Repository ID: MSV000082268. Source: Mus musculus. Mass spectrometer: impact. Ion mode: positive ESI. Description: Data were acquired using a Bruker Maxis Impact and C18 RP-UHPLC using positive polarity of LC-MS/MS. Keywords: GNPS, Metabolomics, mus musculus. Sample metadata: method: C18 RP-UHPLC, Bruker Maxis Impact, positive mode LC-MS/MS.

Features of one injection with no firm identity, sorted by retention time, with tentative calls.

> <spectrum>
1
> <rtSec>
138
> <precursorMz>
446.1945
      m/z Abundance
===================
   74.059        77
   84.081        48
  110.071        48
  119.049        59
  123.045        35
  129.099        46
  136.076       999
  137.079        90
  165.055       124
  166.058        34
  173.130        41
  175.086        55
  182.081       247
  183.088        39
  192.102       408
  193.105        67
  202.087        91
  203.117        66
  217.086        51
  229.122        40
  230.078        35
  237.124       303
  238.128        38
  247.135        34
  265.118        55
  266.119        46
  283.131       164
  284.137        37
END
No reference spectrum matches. Formula candidates: C19H32N3O7S+ 0.10. By mass alone: 74.059 C3H8NO+.

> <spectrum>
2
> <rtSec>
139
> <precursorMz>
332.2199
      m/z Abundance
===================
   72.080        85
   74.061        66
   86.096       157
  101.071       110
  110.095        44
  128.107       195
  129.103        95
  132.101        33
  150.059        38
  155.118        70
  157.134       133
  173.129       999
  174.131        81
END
Ion formula probably C20H30NO3+. The call may need more than this one scan. Much of the strong signal is not assigned to this ion.

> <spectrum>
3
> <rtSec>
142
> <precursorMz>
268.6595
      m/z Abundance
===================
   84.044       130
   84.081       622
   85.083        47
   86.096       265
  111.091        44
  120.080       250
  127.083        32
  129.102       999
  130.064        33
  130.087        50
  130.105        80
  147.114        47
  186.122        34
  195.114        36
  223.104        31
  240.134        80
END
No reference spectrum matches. No confident formula.

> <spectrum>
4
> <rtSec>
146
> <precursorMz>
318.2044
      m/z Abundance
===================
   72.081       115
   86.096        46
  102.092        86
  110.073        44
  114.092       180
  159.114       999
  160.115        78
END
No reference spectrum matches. No confident formula. By mass alone: 114.092 C6H12NO+, 72.081 C4H10N+.

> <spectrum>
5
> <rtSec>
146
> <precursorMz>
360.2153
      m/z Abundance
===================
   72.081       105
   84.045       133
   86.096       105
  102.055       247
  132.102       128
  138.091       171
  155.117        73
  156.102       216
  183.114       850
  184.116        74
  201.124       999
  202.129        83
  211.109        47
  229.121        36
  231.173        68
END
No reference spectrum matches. Formula candidates: C21H30NO4+ 0.67. Under C21H30NO4+: main product ions: 231.173 C16H23O+, 211.109 C15H15O+, 201.124 C14H17O+, 183.114 C14H15+, 156.102 C8H14NO2+, 138.091 C8H12NO+, 132.102 C6H14NO2+, 102.055 C4H8NO2+, 86.096 C5H12N+, 84.045 C4H6NO+, 72.081 C4H10N+.

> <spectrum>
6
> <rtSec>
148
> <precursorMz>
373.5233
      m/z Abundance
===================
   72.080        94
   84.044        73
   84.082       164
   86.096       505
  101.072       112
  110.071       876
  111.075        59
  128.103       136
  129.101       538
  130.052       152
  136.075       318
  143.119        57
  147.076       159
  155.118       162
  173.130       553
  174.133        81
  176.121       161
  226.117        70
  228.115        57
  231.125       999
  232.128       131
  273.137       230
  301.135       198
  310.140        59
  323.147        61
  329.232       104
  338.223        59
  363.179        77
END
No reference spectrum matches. No confident formula. By mass alone: 86.096 C5H12N+, 84.082 C5H10N+, 84.044 C4H6NO+, 72.080 C4H10N+. Possible markers: 86.096 (leucine or isoleucine immonium), 84.082 (lysine or pipecolate immonium).

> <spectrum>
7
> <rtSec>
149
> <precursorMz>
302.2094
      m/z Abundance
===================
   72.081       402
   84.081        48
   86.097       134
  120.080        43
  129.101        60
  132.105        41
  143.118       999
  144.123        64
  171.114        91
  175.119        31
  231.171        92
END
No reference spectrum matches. No confident formula. By mass alone: 143.118 C7H15N2O+, 86.097 C5H12N+, 72.081 C4H10N+.

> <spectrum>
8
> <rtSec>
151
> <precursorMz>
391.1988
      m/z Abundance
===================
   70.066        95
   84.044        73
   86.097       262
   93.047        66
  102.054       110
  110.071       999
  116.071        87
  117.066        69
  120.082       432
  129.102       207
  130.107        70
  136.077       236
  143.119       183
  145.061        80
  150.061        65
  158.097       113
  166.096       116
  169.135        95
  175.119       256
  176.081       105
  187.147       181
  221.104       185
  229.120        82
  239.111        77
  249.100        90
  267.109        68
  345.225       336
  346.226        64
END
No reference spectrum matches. No confident formula. By mass alone: 116.071 C5H10NO2+, 102.054 C4H8NO2+, 86.097 C5H12N+, 84.044 C4H6NO+, 70.066 C4H8N+. Possible markers: 86.097 (leucine or isoleucine immonium).

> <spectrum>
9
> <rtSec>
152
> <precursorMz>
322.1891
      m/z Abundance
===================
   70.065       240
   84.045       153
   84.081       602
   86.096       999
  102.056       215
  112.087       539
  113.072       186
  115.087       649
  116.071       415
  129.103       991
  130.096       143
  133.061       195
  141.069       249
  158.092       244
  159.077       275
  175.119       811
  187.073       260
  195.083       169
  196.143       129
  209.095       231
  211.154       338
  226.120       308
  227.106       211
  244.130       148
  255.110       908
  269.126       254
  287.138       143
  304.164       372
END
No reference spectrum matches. No confident formula. By mass alone: 141.069 C11H9+, 116.071 C5H10NO2+, 115.087 C5H11N2O+, 86.096 C5H12N+, 84.081 C5H10N+, 84.045 C4H6NO+, 70.065 C4H8N+. Possible markers: 86.096 (leucine or isoleucine immonium), 84.081 (lysine or pipecolate immonium), 84.045 (glutamate or glutamine fragment).

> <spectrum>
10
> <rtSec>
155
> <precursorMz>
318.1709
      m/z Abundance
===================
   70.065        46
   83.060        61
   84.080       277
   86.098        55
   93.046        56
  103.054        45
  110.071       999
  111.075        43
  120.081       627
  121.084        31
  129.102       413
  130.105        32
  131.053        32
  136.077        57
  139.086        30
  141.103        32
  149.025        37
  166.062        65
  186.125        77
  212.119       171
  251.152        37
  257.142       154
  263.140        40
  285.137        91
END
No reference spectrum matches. No confident formula. By mass alone: 84.080 C5H10N+. Possible markers: 84.080 (lysine or pipecolate immonium).

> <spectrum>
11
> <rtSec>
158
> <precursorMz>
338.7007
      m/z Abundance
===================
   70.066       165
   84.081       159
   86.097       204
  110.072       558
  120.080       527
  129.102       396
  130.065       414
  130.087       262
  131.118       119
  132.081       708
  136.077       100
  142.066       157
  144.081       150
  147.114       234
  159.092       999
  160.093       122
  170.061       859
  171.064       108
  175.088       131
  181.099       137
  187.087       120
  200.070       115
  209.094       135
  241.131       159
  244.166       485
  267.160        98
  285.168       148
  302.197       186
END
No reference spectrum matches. No confident formula. By mass alone: 131.118 C6H15N2O+, 130.065 C9H8N+, 84.081 C5H10N+, 70.066 C4H8N+. Possible markers: 130.065 (indole methylene), 84.081 (lysine or pipecolate immonium), 70.066 (proline immonium).

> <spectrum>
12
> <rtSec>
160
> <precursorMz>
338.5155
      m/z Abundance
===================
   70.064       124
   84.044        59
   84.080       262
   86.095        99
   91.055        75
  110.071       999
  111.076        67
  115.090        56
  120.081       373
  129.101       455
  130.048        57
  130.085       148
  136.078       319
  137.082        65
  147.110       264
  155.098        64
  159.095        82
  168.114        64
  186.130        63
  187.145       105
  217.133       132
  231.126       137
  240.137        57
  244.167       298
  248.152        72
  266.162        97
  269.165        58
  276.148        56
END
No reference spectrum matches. No confident formula. By mass alone: 86.095 C5H12N+, 84.080 C5H10N+, 84.044 C4H6NO+, 70.064 C4H8N+. Possible markers: 84.080 (lysine or pipecolate immonium).

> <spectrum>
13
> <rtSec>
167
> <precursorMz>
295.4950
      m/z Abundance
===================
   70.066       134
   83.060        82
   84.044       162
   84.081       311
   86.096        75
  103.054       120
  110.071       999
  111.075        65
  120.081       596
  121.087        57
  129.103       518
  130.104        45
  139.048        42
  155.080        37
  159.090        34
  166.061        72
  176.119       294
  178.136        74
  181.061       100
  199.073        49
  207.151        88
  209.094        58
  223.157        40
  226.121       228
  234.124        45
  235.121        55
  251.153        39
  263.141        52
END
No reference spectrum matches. No confident formula. By mass alone: 86.096 C5H12N+, 84.081 C5H10N+, 84.044 C4H6NO+, 83.060 C4H7N2+. Possible markers: 84.081 (lysine or pipecolate immonium), 84.044 (glutamate or glutamine fragment).

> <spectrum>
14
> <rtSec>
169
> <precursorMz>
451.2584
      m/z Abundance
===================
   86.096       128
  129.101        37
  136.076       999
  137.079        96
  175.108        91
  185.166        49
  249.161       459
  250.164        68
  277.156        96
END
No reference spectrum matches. Formula candidates: C24H39N2O4S+ 0.25. By mass alone: 86.096 C5H12N+.

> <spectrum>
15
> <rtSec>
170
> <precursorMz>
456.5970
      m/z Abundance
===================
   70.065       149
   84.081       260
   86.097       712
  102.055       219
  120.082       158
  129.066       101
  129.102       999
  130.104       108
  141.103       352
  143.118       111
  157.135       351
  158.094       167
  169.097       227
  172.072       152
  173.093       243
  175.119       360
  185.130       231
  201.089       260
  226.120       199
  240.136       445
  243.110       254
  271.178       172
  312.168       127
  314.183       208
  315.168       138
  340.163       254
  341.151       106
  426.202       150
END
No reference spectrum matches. No confident formula. By mass alone: 143.118 C7H15N2O+, 102.055 C4H8NO2+, 86.097 C5H12N+, 84.081 C5H10N+, 70.065 C4H8N+. Possible markers: 86.097 (leucine or isoleucine immonium), 84.081 (lysine or pipecolate immonium).

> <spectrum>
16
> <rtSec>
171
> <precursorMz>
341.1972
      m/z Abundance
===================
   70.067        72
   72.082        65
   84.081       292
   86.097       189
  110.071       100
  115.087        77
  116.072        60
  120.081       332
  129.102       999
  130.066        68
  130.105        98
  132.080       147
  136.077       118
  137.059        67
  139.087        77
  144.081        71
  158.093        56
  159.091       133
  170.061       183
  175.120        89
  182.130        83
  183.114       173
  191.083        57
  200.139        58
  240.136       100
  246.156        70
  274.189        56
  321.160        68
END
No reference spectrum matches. No confident formula. By mass alone: 139.087 C7H11N2O+, 132.080 C9H10N+, 115.087 C5H11N2O+, 86.097 C5H12N+, 84.081 C5H10N+. Possible markers: 86.097 (leucine or isoleucine immonium), 84.081 (lysine or pipecolate immonium).

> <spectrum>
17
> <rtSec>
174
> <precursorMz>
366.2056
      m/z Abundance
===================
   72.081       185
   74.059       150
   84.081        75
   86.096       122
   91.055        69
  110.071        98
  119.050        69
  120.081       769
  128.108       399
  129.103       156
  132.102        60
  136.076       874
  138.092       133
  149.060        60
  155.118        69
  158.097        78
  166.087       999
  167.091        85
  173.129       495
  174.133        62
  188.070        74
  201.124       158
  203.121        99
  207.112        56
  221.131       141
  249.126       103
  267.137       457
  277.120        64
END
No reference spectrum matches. No confident formula. By mass alone: 155.118 C8H15N2O+, 86.096 C5H12N+, 84.081 C5H10N+, 74.059 C3H8NO+, 72.081 C4H10N+.

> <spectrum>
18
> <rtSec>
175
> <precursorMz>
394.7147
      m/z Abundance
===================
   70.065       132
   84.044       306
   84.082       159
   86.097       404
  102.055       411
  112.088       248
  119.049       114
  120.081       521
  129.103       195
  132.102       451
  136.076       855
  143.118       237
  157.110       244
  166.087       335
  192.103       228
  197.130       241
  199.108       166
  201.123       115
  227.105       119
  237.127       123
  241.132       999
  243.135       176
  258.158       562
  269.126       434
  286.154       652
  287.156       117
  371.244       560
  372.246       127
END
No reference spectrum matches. No confident formula. By mass alone: 132.102 C6H14NO2+, 102.055 C4H8NO2+, 86.097 C5H12N+, 84.044 C4H6NO+, 70.065 C4H8N+. Possible markers: 86.097 (leucine or isoleucine immonium), 84.044 (glutamate or glutamine fragment).

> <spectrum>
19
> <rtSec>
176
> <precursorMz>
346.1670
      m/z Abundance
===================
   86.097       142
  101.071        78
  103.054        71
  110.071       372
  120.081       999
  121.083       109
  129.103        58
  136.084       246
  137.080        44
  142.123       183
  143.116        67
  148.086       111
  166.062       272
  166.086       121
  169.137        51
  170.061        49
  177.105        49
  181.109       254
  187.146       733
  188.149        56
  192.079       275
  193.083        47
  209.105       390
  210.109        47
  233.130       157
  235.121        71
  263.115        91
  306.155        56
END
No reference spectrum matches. No confident formula. By mass alone: 103.054 C8H7+, 101.071 C4H9N2O+.
